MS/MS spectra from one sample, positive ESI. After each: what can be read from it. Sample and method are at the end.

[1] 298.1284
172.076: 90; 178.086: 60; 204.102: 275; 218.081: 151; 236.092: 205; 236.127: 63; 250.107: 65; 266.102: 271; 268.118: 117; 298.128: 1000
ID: Mass differences fit CH2O to 268.118, CH4O to 266.102. Fragments: 266.102 C13H16NO5+, 204.102 C12H14NO2+. Likely formula C14H19NO6 ([M+H]+, ion C14H20NO6+). Collision energy 27.5.
Chance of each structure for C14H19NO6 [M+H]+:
  COC(=O)c1cc(C(=O)OC)cc(N(CCO)CCO)c1, p=0.15
  something else, p=0.85

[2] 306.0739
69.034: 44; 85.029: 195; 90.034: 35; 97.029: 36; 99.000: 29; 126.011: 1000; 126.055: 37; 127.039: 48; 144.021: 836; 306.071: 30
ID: Mass differences fit C6H10O5 to 144.021, C6H12O6 to 126.011. [M+H]+ of C12H16ClNO6; a weak lead is OCC1OC(OCc2ccc(Cl)nc2)C(O)C(O)C1O or something close to it. Collision energy 27.5.
Chance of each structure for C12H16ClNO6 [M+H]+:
  OCC1OC(OCc2ccc(Cl)nc2)C(O)C(O)C1O, p=0.39
  something else, p=0.61

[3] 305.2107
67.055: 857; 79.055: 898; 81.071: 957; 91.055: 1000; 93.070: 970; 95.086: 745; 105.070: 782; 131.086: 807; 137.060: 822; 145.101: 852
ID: By mass alone: 131.086 C10H11+, 105.070 C8H9+, 95.086 C7H11+, 93.070 C7H9+, 91.055 C7H7+, 81.071 C6H9+, 79.055 C6H7+. Collision energy 27.5.

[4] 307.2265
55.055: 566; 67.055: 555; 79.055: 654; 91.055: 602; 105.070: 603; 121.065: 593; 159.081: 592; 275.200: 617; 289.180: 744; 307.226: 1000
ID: Mass differences fit CH4O to 275.200. Peaks explained: 275.200 C18H27O2+, 79.055 C6H7+. Composition C19H31O3+; not identified further. Collision energy 27.5.

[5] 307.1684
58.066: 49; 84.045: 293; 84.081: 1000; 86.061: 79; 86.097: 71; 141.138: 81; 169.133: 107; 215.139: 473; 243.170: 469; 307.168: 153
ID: Formula candidates: C13H27N2O4S+ (score 0.57, explains 90%). Top candidate: [M+H]+ of C13H26N2O4S. If C13H27N2O4S+: assigned ions: 215.139 C10H19N2O3+, 84.081 C5H10N+. Collision energy 27.5.

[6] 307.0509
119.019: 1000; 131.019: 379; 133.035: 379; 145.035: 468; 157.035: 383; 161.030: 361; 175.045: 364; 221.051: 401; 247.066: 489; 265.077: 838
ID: Mass differences fit C3H2O3 to 221.051, C6H8O6 to 131.019. Collision energy 27.5.

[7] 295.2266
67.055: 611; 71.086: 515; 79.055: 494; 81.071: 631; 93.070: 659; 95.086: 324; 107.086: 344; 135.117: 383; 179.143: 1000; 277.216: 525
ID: Mass differences fit H2O to 277.216. Assigned ions: 179.143 C12H19O+, 93.070 C7H9+, 81.071 C6H9+, 67.055 C5H7+. A weak lead: FA 18:3;O, C18H30O3, [M+H]+. Collision energy 27.5.

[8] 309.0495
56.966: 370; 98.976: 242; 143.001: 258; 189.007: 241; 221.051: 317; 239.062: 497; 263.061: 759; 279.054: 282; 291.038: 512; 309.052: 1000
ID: Unknown. Collision energy 27.5.

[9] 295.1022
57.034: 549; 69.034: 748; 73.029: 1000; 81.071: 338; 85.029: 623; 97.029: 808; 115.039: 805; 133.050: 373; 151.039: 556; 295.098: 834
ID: Mass differences fit C6H10O5 to 133.050, C6H12O6 to 115.039. By mass alone: 133.050 C5H9O4+, 115.039 C5H7O3+, 97.029 C5H5O2+, 85.029 C4H5O2+. Collision energy 27.5.

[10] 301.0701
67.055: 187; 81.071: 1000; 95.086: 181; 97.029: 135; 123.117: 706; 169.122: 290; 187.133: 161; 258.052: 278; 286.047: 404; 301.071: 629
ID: By mass alone: 97.029 C5H5O2+, 95.086 C7H11+, 81.071 C6H9+. Collision energy 27.5.

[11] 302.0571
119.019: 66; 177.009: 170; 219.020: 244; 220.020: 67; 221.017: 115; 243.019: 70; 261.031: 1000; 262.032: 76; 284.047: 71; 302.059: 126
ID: Formula candidates: C12H13N3NaO3S+ (score 0.10, explains 59%). Collision energy 27.5.

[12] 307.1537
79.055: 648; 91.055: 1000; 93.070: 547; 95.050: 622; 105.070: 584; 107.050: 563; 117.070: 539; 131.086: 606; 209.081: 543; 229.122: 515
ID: Main product ions: 131.086 C10H11+, 107.050 C7H7O+, 105.070 C8H9+, 95.050 C6H7O+, 91.055 C7H7+, 79.055 C6H7+. Likely formula C17H22O5 ([M+H]+, ion C17H23O5+). Collision energy 27.5.

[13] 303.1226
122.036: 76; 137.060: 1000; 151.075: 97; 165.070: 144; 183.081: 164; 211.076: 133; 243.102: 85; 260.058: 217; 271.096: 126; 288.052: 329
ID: Mass differences fit CH4O to 271.096. Best ion formula, uncertain: C17H19O5+. This spectrum alone may not be enough to confirm it. Collision energy 27.5.

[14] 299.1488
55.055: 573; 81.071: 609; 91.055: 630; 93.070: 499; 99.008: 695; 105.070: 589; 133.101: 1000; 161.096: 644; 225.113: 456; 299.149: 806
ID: Likely formula C15H22O6 ([M+H]+, ion C15H23O6+). Collision energy 27.5.

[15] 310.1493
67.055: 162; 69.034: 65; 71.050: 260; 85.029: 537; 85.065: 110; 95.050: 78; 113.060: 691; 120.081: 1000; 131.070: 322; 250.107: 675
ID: Fragment formulas: 120.081 C8H10N+, 113.060 C6H9O2+, 85.029 C4H5O2+. Best ion formula, uncertain: C12H24NO8+. Collision energy 27.5.
Chance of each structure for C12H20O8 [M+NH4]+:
  CC1(C)COC(=O)C1OC1OC(CO)C(O)C(O)C1O, p=0.09
  Parasorboside, CC1CC(OC2OC(CO)C(O)C(O)C2O)CC(=O)O1, p=0.06
  something else, p=0.85

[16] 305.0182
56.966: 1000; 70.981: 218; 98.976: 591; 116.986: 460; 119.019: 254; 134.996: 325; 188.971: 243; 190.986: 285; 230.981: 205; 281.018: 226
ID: Probably not a sample metabolite as such: calcium adduct ion, CaC9H13O9+. Collision energy 27.5.

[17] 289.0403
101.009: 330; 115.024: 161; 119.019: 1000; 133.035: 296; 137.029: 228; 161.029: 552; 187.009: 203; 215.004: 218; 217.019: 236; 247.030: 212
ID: Mass differences fit C2H2O to 247.030. Collision energy 27.5.

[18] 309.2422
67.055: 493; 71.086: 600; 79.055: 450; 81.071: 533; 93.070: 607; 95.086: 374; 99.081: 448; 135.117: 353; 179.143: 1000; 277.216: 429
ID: Mass differences fit CH4O to 277.216. A weak lead: FA 18:3;O methyl ester, C19H32O3, [M+H]+. Collision energy 27.5.

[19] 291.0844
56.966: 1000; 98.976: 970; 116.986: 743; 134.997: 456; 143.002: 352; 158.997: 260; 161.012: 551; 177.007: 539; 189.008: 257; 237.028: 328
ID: Probably not a sample metabolite as such: calcium adduct ion, CaC7H20N2O6Na+. Collision energy 27.5.

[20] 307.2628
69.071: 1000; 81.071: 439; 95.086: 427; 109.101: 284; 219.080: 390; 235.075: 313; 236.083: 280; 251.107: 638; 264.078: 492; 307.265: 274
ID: Fragments: 81.071 C6H9+, 69.071 C5H9+. Composition C20H35O2+; not identified further. Collision energy 27.5.

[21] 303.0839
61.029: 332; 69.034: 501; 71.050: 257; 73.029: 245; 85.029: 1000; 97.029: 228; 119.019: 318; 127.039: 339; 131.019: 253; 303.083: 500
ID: By mass alone: 127.039 C6H7O3+, 97.029 C5H5O2+, 85.029 C4H5O2+. Collision energy 27.5.

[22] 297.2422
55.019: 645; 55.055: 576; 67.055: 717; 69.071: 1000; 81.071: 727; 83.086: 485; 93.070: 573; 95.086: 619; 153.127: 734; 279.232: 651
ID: Mass differences fit H2O to 279.232. Assigned ions: 279.232 C18H31O2+, 153.127 C10H17O+, 81.071 C6H9+, 69.071 C5H9+, 67.055 C5H7+, 55.019 C3H3O+. Probably FA 18:2;O, C18H32O3, as [M+H]+. Collision energy 27.5.

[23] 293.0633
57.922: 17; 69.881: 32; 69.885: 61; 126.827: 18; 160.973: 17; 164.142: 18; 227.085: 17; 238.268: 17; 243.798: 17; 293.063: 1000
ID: Likely inorganic or metal-containing ion. Collision energy 27.5.

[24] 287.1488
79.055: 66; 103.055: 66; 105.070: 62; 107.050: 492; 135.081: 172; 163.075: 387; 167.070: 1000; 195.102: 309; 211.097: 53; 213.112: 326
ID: Assigned ions: 213.112 C11H17O4+, 195.102 C11H15O3+, 167.070 C9H11O3+, 107.050 C7H7O+. [M+H]+ of C14H22O6; a weak lead is COc1cc(CCCO)cc(OC)c1OC(CO)CO or something close to it. Collision energy 27.5.
Chance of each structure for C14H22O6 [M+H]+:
  COc1cc(CCCO)cc(OC)c1OC(CO)CO, p=0.37
  something else, p=0.63

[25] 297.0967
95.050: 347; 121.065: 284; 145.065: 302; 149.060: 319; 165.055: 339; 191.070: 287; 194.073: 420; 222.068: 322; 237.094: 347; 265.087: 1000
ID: Mass differences fit C5H8O4 to 165.055, C6H8O6 to 121.065. Peaks explained: 165.055 C9H9O3+, 95.050 C6H7O+. Best ion formula, uncertain: C14H17O7+. Collision energy 27.5.

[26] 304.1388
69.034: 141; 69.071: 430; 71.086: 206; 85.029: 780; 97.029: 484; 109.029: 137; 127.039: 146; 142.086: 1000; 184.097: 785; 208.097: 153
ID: Mass differences fit C6H10O5 to 142.086. Peaks explained: 184.097 C9H14NO3+, 142.086 C7H12NO2+, 97.029 C5H5O2+, 85.029 C4H5O2+, 71.086 C5H11+, 69.071 C5H9+. Likely formula C13H21NO7 ([M+H]+, ion C13H22NO7+). Collision energy 27.5.

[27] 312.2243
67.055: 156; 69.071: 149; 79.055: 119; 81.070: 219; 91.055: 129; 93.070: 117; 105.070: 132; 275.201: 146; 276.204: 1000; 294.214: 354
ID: Mass differences fit H2O to 294.214, 2 H2O to 276.204. By mass alone: 105.070 C8H9+, 93.070 C7H9+, 91.055 C7H7+, 81.070 C6H9+, 79.055 C6H7+. Collision energy 27.5.

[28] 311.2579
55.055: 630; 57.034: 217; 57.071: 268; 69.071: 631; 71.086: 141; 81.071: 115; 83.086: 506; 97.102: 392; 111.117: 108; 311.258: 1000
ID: Fragment formulas: 83.086 C6H11+, 69.071 C5H9+, 55.055 C4H7+. A weak lead: MG 16:1, C19H36O4, [M+H-H2O]+. Collision energy 27.5.

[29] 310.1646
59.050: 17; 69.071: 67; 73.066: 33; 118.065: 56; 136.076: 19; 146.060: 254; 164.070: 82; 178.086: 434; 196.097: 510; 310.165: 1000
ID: Peaks explained: 196.097 C10H14NO3+, 178.086 C10H12NO2+, 146.060 C9H8NO+. Best ion formula, uncertain: C16H24NO5+. Collision energy 27.5.

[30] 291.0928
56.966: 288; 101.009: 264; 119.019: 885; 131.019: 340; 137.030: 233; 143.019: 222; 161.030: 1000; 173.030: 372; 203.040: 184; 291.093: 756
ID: No confident match or formula. Collision energy 27.5.

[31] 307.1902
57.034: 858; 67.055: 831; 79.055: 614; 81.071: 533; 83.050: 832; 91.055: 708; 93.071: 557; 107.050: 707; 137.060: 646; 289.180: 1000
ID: Mass differences fit H2O to 289.180. Peaks explained: 289.180 C18H25O3+, 57.034 C3H5O+. A weak lead: FA 18:5;O2, C18H26O4, [M+H]+. Collision energy 27.5.

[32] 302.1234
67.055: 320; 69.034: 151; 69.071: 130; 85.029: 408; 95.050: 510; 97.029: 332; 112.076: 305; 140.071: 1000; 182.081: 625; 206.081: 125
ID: Mass differences fit C6H10O5 to 140.071. Peaks explained: 182.081 C9H12NO3+, 140.071 C7H10NO2+, 97.029 C5H5O2+, 95.050 C6H7O+, 85.029 C4H5O2+, 67.055 C5H7+. Likely formula C13H19NO7 ([M+H]+, ion C13H20NO7+). Collision energy 27.5.
Chance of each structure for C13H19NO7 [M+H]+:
  CCC1=C(C)C(=O)N(C2OC(CO)C(O)C(O)C2O)C1=O, p=0.39
  something else, p=0.61

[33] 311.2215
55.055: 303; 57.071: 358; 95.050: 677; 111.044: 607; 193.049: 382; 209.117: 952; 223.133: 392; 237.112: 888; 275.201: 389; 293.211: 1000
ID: Mass differences fit H2O to 293.211, 2 H2O to 275.201. Peaks explained: 223.133 C13H19O3+, 209.117 C12H17O3+, 111.044 C6H7O2+, 95.050 C6H7O+. Composition C18H31O4+; not identified further. Collision energy 27.5.

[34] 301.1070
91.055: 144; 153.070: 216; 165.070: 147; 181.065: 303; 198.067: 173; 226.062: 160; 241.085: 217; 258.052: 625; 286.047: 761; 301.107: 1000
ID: Mass differences fit C2H4O2 to 241.085. Main product ions: 241.085 C15H13O3+, 181.065 C13H9O+, 153.070 C12H9+. Likely formula C17H16O5 ([M+H]+, ion C17H17O5+). Collision energy 27.5.
Chance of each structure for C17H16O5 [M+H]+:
  COc1cc(C=Cc2cc(C=O)c(O)c(OC)c2)ccc1O, p=0.19
  COc1cc(C=Cc2cc(C=O)cc(OC)c2O)ccc1O (in silico), p=0.03
  something else, p=0.78

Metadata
Source given for the study: Lonicera japonica
Mass spectrometer: Q Exactive
Dataset: Reference metabolome of Lonicera japonica, several tissues, redundant spectra removed
